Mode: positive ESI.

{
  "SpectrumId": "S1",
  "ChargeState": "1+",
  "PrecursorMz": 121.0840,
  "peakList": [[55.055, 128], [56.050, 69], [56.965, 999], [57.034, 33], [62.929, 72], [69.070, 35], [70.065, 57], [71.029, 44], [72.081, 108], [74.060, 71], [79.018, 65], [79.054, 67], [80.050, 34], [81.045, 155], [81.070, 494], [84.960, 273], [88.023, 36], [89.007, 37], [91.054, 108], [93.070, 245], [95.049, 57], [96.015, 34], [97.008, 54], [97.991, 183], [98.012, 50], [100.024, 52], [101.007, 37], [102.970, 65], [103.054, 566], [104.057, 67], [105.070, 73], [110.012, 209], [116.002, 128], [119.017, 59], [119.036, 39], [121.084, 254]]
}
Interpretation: The ion is C8H10N+. The selected precursor is its M+1 isotope peak. RT = 0.6 min

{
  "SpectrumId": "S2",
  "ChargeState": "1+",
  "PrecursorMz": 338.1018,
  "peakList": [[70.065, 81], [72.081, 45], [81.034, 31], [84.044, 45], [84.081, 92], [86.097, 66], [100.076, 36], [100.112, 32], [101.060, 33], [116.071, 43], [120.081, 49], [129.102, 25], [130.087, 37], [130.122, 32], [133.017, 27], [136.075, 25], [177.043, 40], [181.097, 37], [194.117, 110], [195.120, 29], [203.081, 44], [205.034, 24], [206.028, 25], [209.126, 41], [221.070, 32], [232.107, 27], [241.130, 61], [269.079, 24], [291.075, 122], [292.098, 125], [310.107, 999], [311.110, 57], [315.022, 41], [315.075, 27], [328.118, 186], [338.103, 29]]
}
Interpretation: Ion formula probably C19H16NO5+. RT = 0.6 min.
Peak formulas, by exact mass: 70.065 C4H8N+ | 84.044 C4H6NO+ | 120.081 C8H10N+ | 310.107 C18H16NO4+ | 338.103 C19H16NO5+ precursor

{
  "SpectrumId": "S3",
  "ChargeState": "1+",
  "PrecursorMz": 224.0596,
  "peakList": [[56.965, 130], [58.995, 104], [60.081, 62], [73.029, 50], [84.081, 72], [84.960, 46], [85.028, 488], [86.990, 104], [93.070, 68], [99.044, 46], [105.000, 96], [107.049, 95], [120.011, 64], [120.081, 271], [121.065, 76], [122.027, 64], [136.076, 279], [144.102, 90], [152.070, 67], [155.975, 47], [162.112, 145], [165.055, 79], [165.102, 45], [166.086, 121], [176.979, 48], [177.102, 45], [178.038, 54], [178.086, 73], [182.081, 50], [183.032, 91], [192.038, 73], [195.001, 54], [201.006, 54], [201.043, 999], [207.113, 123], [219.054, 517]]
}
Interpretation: Small ions: 144.102 C7H14NO2+, 136.076 C8H10NO+, 121.065 C8H9O+, 120.081 C8H10N+, 107.049 C7H7O+, 93.070 C7H9+, 85.028 C4H5O2+, 84.081 C5H10N+, 60.081 C3H10N+. Commonly read as 136.076 (tyrosine immonium), 120.081 (phenylalanine immonium), 85.028 (the acylcarnitine marker), though other structures fit. No confident formula. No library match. RT = 0.8 min

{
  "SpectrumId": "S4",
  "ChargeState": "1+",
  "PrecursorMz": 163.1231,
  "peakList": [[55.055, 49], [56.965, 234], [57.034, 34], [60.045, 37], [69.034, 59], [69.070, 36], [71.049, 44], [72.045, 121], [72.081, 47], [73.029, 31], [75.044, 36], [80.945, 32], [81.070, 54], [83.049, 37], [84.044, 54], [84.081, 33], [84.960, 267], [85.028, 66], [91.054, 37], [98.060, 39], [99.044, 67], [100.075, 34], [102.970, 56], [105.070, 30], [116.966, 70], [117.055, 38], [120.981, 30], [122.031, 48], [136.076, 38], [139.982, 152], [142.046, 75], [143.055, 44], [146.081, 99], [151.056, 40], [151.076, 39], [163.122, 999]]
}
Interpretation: Ion formula probably C10H15N2+. Possibly formed in the source. RT = 0.9 min

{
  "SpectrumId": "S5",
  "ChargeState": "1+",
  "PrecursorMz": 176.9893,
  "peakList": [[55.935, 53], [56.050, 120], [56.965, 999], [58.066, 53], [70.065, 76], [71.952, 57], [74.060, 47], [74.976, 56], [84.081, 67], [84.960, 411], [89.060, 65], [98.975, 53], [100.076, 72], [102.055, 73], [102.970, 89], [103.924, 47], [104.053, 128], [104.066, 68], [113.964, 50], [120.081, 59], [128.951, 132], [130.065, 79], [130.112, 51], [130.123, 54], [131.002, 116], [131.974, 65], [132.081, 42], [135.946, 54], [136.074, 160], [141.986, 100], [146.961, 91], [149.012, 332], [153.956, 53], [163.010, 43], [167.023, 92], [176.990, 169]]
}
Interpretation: Probably not a sample metabolite as such: calcium adduct ion, CaC4H9O3S+. RT = 0.9 min

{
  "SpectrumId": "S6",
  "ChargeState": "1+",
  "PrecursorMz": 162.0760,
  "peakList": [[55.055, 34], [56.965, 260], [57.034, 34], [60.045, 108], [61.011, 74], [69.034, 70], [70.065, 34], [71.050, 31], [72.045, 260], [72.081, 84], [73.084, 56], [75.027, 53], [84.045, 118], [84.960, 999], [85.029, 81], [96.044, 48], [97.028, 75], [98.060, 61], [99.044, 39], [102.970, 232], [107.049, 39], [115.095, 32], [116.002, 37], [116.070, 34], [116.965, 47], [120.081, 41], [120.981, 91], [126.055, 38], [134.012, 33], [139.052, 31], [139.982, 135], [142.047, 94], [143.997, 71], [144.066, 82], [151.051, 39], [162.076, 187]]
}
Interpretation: The ion is C6H12NO4+. RT = 1.0 min

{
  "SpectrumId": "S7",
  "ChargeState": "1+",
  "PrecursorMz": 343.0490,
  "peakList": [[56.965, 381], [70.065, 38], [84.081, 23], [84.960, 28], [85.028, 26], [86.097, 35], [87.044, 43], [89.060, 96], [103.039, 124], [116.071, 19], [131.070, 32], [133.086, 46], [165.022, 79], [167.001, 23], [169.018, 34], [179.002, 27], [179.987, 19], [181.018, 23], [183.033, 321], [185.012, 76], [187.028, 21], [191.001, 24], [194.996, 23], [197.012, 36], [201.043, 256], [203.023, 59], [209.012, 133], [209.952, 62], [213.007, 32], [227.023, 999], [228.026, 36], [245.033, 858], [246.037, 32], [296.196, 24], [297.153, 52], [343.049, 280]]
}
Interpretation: Reads as metal adduct ion. RT = 1.0 min

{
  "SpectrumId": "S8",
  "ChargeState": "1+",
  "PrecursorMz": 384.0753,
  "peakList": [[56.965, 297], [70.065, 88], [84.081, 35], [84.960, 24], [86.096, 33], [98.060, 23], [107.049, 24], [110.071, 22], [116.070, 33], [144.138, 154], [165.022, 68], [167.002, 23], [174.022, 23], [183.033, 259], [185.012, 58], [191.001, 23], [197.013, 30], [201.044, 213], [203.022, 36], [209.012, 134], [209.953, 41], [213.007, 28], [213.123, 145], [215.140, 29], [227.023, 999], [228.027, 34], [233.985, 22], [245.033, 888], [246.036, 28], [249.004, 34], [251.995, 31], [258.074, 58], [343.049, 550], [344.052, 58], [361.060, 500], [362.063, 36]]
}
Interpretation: Small ions: 144.138 C8H18NO+, 70.065 C4H8N+. Ranked ion formulas (unconfirmed): C16H18NO8S+, score 0.37. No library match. RT = 1.0 min

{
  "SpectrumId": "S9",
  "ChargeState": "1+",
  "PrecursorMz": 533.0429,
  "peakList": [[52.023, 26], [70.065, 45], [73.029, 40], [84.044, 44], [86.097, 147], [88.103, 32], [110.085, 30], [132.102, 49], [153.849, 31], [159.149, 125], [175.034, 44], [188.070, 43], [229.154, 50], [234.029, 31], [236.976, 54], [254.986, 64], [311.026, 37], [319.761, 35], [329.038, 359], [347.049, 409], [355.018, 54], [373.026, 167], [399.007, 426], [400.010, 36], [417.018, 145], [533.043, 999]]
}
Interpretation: Small ions: 159.149 C8H19N2O+, 132.102 C6H14NO2+, 86.097 C5H12N+, 84.044 C4H6NO+, 73.029 C3H5O2+, 70.065 C4H8N+. Commonly read as 86.097 (leucine or isoleucine immonium), though other structures fit. No confident formula. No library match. RT = 1.0 min

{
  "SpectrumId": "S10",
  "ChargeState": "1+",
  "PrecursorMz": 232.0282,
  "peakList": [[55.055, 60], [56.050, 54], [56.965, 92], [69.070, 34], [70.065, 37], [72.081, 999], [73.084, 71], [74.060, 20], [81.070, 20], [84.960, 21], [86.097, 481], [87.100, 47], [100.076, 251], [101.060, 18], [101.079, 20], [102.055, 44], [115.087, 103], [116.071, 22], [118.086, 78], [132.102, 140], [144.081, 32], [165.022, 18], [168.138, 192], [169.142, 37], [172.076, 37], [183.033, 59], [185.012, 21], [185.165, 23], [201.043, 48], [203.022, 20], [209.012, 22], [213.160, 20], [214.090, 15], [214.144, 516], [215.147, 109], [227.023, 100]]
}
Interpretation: Small ions: 56.050 C3H6N+, 55.055 C4H7+. No confident formula. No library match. RT = 1.0 min

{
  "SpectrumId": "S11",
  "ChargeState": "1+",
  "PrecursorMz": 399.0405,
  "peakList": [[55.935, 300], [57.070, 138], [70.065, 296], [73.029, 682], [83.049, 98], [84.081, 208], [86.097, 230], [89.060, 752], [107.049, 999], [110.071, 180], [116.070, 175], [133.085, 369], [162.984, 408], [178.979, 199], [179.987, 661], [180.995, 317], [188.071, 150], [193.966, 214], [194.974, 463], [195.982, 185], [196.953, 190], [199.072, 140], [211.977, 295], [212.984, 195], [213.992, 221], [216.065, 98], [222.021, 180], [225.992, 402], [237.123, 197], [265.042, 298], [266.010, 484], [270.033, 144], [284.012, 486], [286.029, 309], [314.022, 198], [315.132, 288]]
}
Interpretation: Probably not a sample metabolite as such: iron adduct ion, FeC18H17NO6+. RT = 1.0 min

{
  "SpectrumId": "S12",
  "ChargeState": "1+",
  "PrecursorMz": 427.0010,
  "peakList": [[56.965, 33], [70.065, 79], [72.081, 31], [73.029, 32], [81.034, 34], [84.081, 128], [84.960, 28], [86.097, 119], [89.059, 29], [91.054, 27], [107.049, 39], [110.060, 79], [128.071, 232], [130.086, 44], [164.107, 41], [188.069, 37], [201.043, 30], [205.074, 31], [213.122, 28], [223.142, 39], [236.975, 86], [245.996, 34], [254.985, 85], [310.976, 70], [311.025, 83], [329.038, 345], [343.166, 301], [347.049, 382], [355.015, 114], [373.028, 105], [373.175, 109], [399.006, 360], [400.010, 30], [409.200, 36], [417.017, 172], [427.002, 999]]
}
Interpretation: Neutral losses: CO to 399.006. Small ions: 164.107 C10H14NO+, 130.086 C6H12NO2+, 110.060 C6H8NO+, 107.049 C7H7O+, 91.054 C7H7+, 89.059 C4H9O2+, 86.097 C5H12N+, 84.081 C5H10N+, 81.034 C5H5O+, 73.029 C3H5O2+, 72.081 C4H10N+, 70.065 C4H8N+. Commonly read as 86.097 (leucine or isoleucine immonium), 84.081 (lysine or pipecolate immonium), 70.065 (proline immonium), though other structures fit. No confident formula. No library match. RT = 1.1 min

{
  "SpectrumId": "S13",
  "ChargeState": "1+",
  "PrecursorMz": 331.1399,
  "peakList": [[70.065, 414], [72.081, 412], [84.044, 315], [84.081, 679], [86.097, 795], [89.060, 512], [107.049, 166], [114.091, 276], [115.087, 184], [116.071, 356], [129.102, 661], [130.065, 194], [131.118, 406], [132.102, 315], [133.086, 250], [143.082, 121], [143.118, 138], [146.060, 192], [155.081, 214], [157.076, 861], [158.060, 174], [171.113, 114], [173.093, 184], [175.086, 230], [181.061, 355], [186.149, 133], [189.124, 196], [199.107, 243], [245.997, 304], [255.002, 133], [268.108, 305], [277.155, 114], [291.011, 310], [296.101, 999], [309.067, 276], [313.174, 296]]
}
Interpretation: Small ions: 157.076 C10H9N2+, 155.081 C7H11N2O2+, 143.082 C6H11N2O2+, 132.102 C6H14NO2+, 131.118 C6H15N2O+, 130.065 C9H8N+, 129.102 C6H13N2O+, 116.071 C5H10NO2+, 115.087 C5H11N2O+, 114.091 C6H12NO+, 107.049 C7H7O+, 89.060 C4H9O2+, 86.097 C5H12N+, 84.081 C5H10N+, 84.044 C4H6NO+, 72.081 C4H10N+, 70.065 C4H8N+. Commonly read as 130.065 (indole methylene), 89.060 (polyethylene glycol unit), 86.097 (leucine or isoleucine immonium), though other structures fit. No confident formula. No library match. RT = 1.1 min

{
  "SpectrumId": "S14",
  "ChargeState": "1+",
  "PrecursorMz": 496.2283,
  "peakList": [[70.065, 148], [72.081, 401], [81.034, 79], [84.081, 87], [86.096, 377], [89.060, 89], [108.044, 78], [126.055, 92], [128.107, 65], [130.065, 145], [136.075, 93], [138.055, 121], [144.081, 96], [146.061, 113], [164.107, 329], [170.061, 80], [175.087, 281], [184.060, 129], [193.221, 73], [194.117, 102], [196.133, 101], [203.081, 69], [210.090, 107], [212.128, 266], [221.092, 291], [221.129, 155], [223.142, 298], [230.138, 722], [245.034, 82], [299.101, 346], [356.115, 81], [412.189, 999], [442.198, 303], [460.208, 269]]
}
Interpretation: Likely formula C23H33N3O9 ([M+H]+, ion C23H34N3O9+). RT = 1.1 min.
Peak formulas, by exact mass: 70.065 C4H8N+ | 72.081 C4H10N+ | 81.034 C5H5O+ | 84.081 C5H10N+ | 86.096 C5H12N+ | 89.060 C4H9O2+ | 108.044 C6H6NO+ | 126.055 C6H8NO2+ | 128.107 C7H14NO+ | 130.065 C9H8N+ | 136.075 C8H10NO+ | 138.055 C7H8NO2+ | 144.081 C10H10N+ | 146.061 C9H8NO+ | 164.107 C10H14NO+ | 170.061 C11H8NO+ | 175.087 C10H11N2O+ | 184.060 C8H10NO4+ | 194.117 C11H16NO2+ | 196.133 C11H18NO2+ | 203.081 C11H11N2O2+ | 210.090 C14H12NO+ | 212.128 C11H18NO3+ | 221.092 C11H13N2O3+ | 221.129 C12H17N2O2+ | 230.138 C11H20NO4+ | 299.101 C13H17NO7+• | 412.189 C22H26N3O5+ | 442.198 C23H28N3O6+ | 460.208 C23H30N3O7+
Ranked candidates for C23H33N3O9 [M+H]+: CC(C)CC(NCC(=O)C(O)C(O)C(O)CO)C(=O)NC(Cc1c[nH]c2ccc(O)cc12)C(=O)O (in silico), p=8% | CCC(C)C(NCC(=O)C(O)C(O)C(O)CO)C(=O)NC(Cc1c[nH]c2ccc(O)cc12)C(=O)O (in silico), p=7% | other, p=85%

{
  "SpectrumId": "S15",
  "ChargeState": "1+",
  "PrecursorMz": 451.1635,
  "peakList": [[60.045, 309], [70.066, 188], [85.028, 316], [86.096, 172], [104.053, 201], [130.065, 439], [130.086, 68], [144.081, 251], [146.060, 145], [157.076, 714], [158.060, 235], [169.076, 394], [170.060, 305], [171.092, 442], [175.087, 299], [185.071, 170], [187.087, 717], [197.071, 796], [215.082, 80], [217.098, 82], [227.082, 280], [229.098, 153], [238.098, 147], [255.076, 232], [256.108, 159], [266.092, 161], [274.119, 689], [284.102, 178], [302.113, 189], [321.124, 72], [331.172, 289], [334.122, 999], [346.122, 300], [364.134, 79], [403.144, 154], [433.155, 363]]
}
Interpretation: Likely formula C20H26N4O6S ([M+H]+, ion C20H27N4O6S+). RT = 1.2 min.
Peak formulas, by exact mass: 60.045 C2H6NO+ | 70.066 C4H8N+ | 85.028 C4H5O2+ | 86.096 C5H12N+ | 104.053 C4H10NS+ | 130.065 C9H8N+ | 130.086 C6H12NO2+ | 144.081 C10H10N+ | 146.060 C9H8NO+ | 157.076 C10H9N2+ | 158.060 C10H8NO+ | 171.092 C11H11N2+ | 175.087 C10H11N2O+ | 187.087 C11H11N2O+ | 215.082 C12H11N2O2+ | 217.098 C12H13N2O2+ | 229.098 C13H13N2O2+ | 238.098 C14H12N3O+ | 256.108 C14H14N3O2+ | 266.092 C15H12N3O2+ | 274.119 C14H16N3O3+ | 284.102 C15H14N3O3+ | 302.113 C15H16N3O4+ | 334.122 C16H20N3O3S+ | 346.122 C17H20N3O3S+ | 403.144 C19H23N4O4S+ | 433.155 C20H25N4O5S+

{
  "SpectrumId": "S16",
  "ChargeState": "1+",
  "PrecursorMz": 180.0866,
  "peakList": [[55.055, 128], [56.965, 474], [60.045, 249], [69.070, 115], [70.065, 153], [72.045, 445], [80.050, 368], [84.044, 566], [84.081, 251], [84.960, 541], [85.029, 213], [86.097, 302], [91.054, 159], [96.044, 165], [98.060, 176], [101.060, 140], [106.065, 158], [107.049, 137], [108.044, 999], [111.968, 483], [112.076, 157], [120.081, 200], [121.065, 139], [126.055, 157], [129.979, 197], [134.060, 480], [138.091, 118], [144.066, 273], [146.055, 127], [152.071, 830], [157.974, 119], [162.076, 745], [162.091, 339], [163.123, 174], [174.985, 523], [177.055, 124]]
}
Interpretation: The ion is C6H14NO5+. RT = 1.2 min

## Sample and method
Species: Homo sapiens
Instrument: Q Exactive
Study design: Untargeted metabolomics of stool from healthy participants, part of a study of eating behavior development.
Clinical group: healthy
Method: C18 RP-UHPLC, Q Exactive, positive mode
Material: stool
Extract: ethanol-water (9:1)
Project: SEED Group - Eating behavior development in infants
Tags: Metabolomics
